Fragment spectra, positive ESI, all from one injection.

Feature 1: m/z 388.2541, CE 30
TALL [> 25 %]: 89.060 [C4H9O2+ from *CCOCCO] / 133.086 [C6H13O3+ from *CCOCCOCCO] / 365.199
MEDIUM [5–25 %]: 126.022 / 177.112 [C8H17O4+ from *CCOCCOCCOCCO] / 185.096 [C13H13O+] / 347.131 / 347.152 / 365.141 / 383.210
[M+NH4]+ of C16H34O9, probably Octaethylene glycol, OCCOCCOCCOCCOCCOCCOCCOCCO.
Candidates for C16H34O9 [M+NH4]+, with the chance of each: Octaethylene glycol, OCCOCCOCCOCCOCCOCCOCCOCCO 0.83; something else 0.17

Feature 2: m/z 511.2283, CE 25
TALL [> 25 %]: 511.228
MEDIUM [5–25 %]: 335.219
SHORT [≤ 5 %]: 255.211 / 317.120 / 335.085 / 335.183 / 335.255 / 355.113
Ion formula probably C36H31O3+. May be an in-source fragment.

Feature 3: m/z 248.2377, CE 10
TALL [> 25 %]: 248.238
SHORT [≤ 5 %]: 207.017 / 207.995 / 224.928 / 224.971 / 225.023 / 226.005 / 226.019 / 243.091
Ion formula C17H30N+; adduct and structure open. This scan alone may not settle the call.

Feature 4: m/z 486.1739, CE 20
TALL [> 25 %]: 266.152 [C16H21NNaO+] / 486.174 [precursor]
MEDIUM [5–25 %]: 228.139 [C15H18NO+] / 310.142 [C17H21NNaO3+ (C6H8O6 lost)]
SHORT [≤ 5 %]: 199.021 / 255.211 / 259.043 / 273.221 / 274.225 / 463.201
[M+Na]+ of C23H29NO9; a weak lead is CCc1cccc2c3c([nH]c12)C(CC)(CC(=O)OC1OC(C(=O)O)C(O)C(O)C1O)OCC3 or something close to it.
Candidates for C23H29NO9 [M+Na]+, with the chance of each: CCc1cccc2c3c([nH]c12)C(CC)(CC(=O)OC1OC(C(=O)O)C(O)C(O)C1O)OCC3 0.59; something else 0.41

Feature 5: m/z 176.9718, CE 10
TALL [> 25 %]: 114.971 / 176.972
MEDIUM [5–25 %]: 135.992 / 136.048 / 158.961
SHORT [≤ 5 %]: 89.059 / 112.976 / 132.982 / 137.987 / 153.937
Probably not a sample metabolite as such: iron adduct ion, FeC3H7NO4+.

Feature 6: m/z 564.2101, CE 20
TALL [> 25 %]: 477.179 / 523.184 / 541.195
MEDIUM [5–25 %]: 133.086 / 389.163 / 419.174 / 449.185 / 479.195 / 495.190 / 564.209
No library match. Formula: undetermined. By mass alone: 133.086 C6H13O3+.

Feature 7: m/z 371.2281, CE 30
TALL [> 25 %]: 89.060 [C4H9O2+] / 98.976 / 133.086 [C6H13O3+]
MEDIUM [5–25 %]: 107.086 [C8H11+] / 116.986 / 134.996 / 230.890 / 248.900 / 348.156 / 353.248
Ion formula probably C16H35O9+.

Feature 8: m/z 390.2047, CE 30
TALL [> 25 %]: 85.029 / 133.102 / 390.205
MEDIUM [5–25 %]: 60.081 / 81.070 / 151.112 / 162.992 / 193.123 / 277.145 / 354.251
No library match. Candidate ion formulas, none certain: C18H33NO6P+ (score 0.14, explains 83%). By mass alone: 151.112 C10H15O+, 133.102 C10H13+, 85.029 C4H5O2+, 81.070 C6H9+, 60.081 C3H10N+.

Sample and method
Species named by the depositors: Homo sapiens
Title: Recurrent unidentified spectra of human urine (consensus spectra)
